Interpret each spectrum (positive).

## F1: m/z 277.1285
105.018 7 C3H5O4+ loss of C9H16O3
129.018 9 C5H5O4+ loss of C7H16O3
133.050 15 C5H9O4+ loss of C7H12O3
157.050 100 C7H9O4+ loss of C5H12O3
171.117 4
203.091 4 C9H15O5+ loss of C3H6O2
213.128 4
217.122 4
231.138 7
259.133 7
Interpretation: [M+H]+ of C12H20O7; best candidate, uncertain: Triethyl citrate, CCOC(=O)CC(O)(CC(=O)OCC)C(=O)OCC. tR 409 s.
Chance of each structure for C12H20O7 [M+H]+: Triethyl citrate, CCOC(=O)CC(O)(CC(=O)OCC)C(=O)OCC: 0.62; other: 0.38

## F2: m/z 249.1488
107.086 23 C8H11+ loss of C7H10O3
119.086 23 C9H11+ loss of C6H10O3
137.060 38 C8H9O2+ loss of C7H12O
185.133 23 C14H17+ loss of CH2O2 + H2O
189.128 45 C13H17O+ loss of C2H4O2
203.107 33 C13H15O2+ loss of C2H6O
203.143 33 C14H19O+ loss of CH2O2
231.102 41
231.138 57 C15H19O2+ loss of H2O
249.149 100 C15H21O3+ precursor
Interpretation: Ion C15H21O3+, likely [M+H]+ of C15H20O3; structure open. tR 444 s.

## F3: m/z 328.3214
85.029 10 C4H5O2+
85.065 9 C5H9O+
97.065 7 C6H9O+
153.128 18 C10H17O+ loss of C10H25NO
155.143 4 C10H19O+ loss of C10H23NO
158.191 7 C10H24N+ loss of C10H18O2
171.138 23 C10H19O2+ loss of C10H23N
242.248 7 C15H32NO+ loss of C5H10O
293.175 4
328.321 100 C20H42NO2+ precursor
Interpretation: Tentative composition C20H42NO2+. tR 476 s.

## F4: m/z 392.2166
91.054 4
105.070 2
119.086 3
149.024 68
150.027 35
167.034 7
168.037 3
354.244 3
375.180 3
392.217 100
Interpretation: Ion C22H31O6+, likely [M+H]+ of C22H30O6; structure open. The selected precursor is its M+1 isotope peak. tR 517 s.

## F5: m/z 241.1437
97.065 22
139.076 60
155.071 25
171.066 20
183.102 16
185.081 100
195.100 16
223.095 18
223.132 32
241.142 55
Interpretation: Losses from the precursor: C4H8 to 185.081. Fragments with one fitting formula: 171.066 C8H11O4+, 155.071 C8H11O3+, 139.076 C8H11O2+, 97.065 C6H9O+. tR 519 s.

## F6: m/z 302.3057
85.065 100 C5H9O+
117.091 11 C6H13O2+ loss of C12H27N
186.222 5 C12H28N+ loss of C6H12O2
238.184 2
241.236 3
256.170 5
267.196 3
284.172 4
302.306 99 C18H40NO2+ precursor
Interpretation: Tentative composition C18H40NO2+. tR 544 s.

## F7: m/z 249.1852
133.101 8 C10H13+ loss of C6H12O2
147.117 8 C11H15+ loss of C5H10O2
161.096 34 C11H13O+ loss of C5H12O
165.055 15
189.128 10 C13H17O+ loss of C3H8O
189.164 9 C14H21+ loss of C2H4O2
191.143 7 C13H19O+ loss of C3H6O
207.102 17
231.175 100 C16H23O+ loss of H2O
249.185 65 C16H25O2+ precursor
Interpretation: Ion C16H25O2+, likely [M+H]+ of C16H24O2; structure open. tR 547 s.

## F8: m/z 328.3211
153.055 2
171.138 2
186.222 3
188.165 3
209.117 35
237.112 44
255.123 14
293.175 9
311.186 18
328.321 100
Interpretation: Tentative composition C20H42NO2+. Some main peaks are unassigned, so the spectrum may be mixed. tR 554 s.

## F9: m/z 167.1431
84.960 20
93.070 3 C7H9+ loss of C4H10O
97.065 32 C6H9O+ loss of C5H10
102.970 5
107.086 7 C8H11+ loss of C3H8O
111.081 5 C7H11O+ loss of C4H8
120.981 3
121.101 4 C9H13+ loss of C2H6O
125.096 7 C8H13O+ loss of C3H6
167.143 100 C11H19O+ precursor
Interpretation: Ion C11H19O+, likely [M+H]+ of C11H18O; structure open. tR 557 s.

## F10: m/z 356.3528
85.029 5 C4H5O2+
85.065 8 C5H9O+
97.065 7 C6H9O+
109.065 10 C7H9O+
153.128 16 C10H17O+
158.118 3 C8H16NO2+ loss of C14H30
171.138 23 C10H19O2+ loss of C12H27N
186.222 8 C12H28N+ loss of C10H18O2
270.280 9 C17H36NO+ loss of C5H10O
356.353 100 C22H46NO2+ precursor
Interpretation: The ion is C22H46NO2+. A better scan would help confirm this. tR 561 s.

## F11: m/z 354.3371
81.070 4 C6H9+
85.065 5 C5H9O+
91.054 10 C7H7+
95.086 4 C7H11+
97.065 13 C6H9O+
113.060 21 C6H9O2+
151.112 10 C10H15O+
155.143 29 C10H19O+ loss of C12H25NO
169.123 42 C10H17O2+ loss of C12H27N
354.337 100 C22H44NO2+ precursor
Interpretation: Tentative composition C22H44NO2+. tR 571 s.

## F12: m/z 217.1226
95.049 15 C6H7O+ loss of C8H10O
97.029 14 C5H5O2+ loss of C9H12
111.117 29
133.101 9 C10H13+ loss of C4H4O2
161.096 25 C11H13O+ loss of C3H4O
171.117 10 C13H15+ loss of CH2O2
189.091 11 C12H13O2+ loss of C2H4
189.127 13 C13H17O+ loss of CO
199.112 10 C14H15O+ loss of H2O
217.123 100 C14H17O2+ precursor
Interpretation: The ion is C14H17O2+. tR 579 s.

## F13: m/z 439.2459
81.070 13 C6H9+
85.101 8 C6H13+
95.086 20 C7H11+
98.984 11 H4O4P+
109.101 14 C8H13+
123.117 8 C9H15+
133.101 8 C10H13+
155.011 45 C3H8O5P+
285.243 100 C17H33O3+ loss of C3H7O5P
421.236 15 C20H38O7P+ loss of H2O
Interpretation: Probably LPG 14:0, C20H41O9P, as [M+H-H2O]+. tR 586 s.

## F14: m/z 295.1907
85.029 66 C4H5O2+
101.023 34 C4H5O3+ loss of C13H22O
133.101 27 C10H13+ loss of C7H14O4
161.096 24 C11H13O+ loss of C6H14O3
175.112 36 C12H15O+ loss of C5H12O3
179.107 34 C11H15O2+ loss of C6H12O2
193.123 31 C12H17O2+ loss of C5H10O2
221.118 95 C13H17O3+ loss of C4H10O
239.129 52
295.192 100 C17H27O4+ precursor
Interpretation: Ion C17H27O4+, likely [M+H]+ of C17H26O4; structure open. tR 614 s.

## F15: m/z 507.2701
95.086 8 C7H11+
109.101 7 C8H13+
165.091 22 C10H13O2+
176.993 39 C3H7NaO5P+
195.003 81 C3H9NaO6P+
269.040 8 C6H15NaO8P+
313.274 51 C19H37O3+ loss of C3H8NaO6P
415.223 16 C19H37NaO6P+ loss of C3H8O3
489.258 10 C22H43NaO8P+ loss of H2O
507.267 100 C22H45NaO9P+ precursor
Interpretation: Probably LPG 16:0, C22H45O9P, as [M+Na]+. tR 633 s.

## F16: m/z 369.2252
81.070 2 C6H9+
91.054 3 C7H7+
95.086 3 C7H11+
109.065 2 C7H9O+
109.101 2 C8H13+
121.101 2 C9H13+
123.081 2 C8H11O+
331.321 5
351.232 2
369.225 100 C18H34NaO6+ precursor
Interpretation: Tentative composition C18H34NaO6+. This spectrum alone may not be enough to confirm it. tR 636 s.

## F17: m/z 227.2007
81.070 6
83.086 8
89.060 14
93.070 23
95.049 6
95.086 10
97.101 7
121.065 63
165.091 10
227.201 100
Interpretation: The ion is C14H27O2+. tR 642 s.

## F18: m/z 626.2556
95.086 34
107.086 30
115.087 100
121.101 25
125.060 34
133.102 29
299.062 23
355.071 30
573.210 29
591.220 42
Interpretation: Likely siloxane background ion. A better scan would help confirm this. tR 664 s.

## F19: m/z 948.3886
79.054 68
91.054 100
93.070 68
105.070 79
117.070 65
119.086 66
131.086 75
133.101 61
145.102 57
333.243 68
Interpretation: Fragments with one fitting formula: 145.102 C11H13+, 133.101 C10H13+, 131.086 C10H11+, 119.086 C9H11+, 117.070 C9H9+, 105.070 C8H9+, 93.070 C7H9+, 91.054 C7H7+, 79.054 C6H7+. Possible markers: 91.054 (benzyl or tropylium). tR 694 s.

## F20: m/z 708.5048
81.070 38 C6H9+
95.086 43 C7H11+
98.060 28 C5H8NO+
109.101 42 C8H13+
131.086 22 C10H11+
243.211 50 C18H27+
250.217 26 C16H28NO+
260.237 100 C18H30N+
510.431 24 C34H56NO2+ loss of C6H14O7
528.441 23 C34H58NO3+ loss of C6H12O6
Interpretation: Ion C40H70NO9+, likely [M+H]+ of C40H69NO9; structure open. tR 701 s.

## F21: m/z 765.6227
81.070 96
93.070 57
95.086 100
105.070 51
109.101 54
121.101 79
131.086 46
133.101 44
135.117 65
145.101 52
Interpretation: Fragments with one fitting formula: 145.101 C11H13+, 135.117 C10H15+, 133.101 C10H13+, 131.086 C10H11+, 121.101 C9H13+, 109.101 C8H13+, 105.070 C8H9+, 95.086 C7H11+, 93.070 C7H9+, 81.070 C6H9+. tR 720 s.

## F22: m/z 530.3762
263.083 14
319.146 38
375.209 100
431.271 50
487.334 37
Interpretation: Candidate ion formulas, none certain: C32H53NO3P+ 0.27. tR 730 s.

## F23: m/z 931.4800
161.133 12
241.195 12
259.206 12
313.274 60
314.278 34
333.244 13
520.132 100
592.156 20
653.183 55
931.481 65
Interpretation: Fragments with one fitting formula: 161.133 C12H17+. tR 744 s.

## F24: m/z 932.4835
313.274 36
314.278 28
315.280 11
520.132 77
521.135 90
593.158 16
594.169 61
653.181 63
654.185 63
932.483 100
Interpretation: No confident match or formula. tR 744 s.

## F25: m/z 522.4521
81.070 10 C6H9+
95.086 10 C7H11+
109.101 8 C8H13+
224.201 16 C14H26NO+
262.253 100 C18H32N+
280.263 13 C18H34NO+
440.425 16 C31H54N+ loss of CH6O4
456.422 16 C31H54NO+ loss of CH6O3
468.421 18 C32H54NO+ loss of 3 H2O
486.432 9 C32H56NO2+ loss of 2 H2O
Interpretation: Ion C32H60NO4+, likely [M+H]+ of C32H59NO4; structure open. tR 752 s.

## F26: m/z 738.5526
81.070 17 C6H9+
95.086 19 C7H11+
262.253 100 C18H32N+
278.248 11 C18H32NO+
280.263 11 C18H34NO+
494.472 13 C35H60N+
522.466 22
540.477 24 C36H62NO2+ loss of C6H14O7
549.488 31 C35H65O4+ loss of C7H11NO5
558.488 15 C36H64NO3+ loss of C6H12O6
Interpretation: A weak lead: HexCer 36:4;O3, C42H75NO9, [M+H]+. tR 753 s.

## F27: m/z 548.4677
81.070 67 C6H9+
95.086 81 C7H11+
109.101 32 C8H13+
243.211 35 C18H27+
252.233 69 C16H30NO+
260.237 100 C18H30N+
262.253 92 C18H32N+
265.063 79
391.202 36
517.345 81
Interpretation: A weak lead: Cer 34:4;O3, C34H61NO4, [M+H]+. tR 771 s.

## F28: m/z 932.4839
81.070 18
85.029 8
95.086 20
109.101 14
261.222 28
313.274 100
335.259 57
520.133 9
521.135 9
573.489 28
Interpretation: Fragments with one fitting formula: 109.101 C8H13+, 95.086 C7H11+, 85.029 C4H5O2+, 81.070 C6H9+. tR 774 s.

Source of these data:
Source given for the study: environmental samples
Instrument: Q Exactive
Preparation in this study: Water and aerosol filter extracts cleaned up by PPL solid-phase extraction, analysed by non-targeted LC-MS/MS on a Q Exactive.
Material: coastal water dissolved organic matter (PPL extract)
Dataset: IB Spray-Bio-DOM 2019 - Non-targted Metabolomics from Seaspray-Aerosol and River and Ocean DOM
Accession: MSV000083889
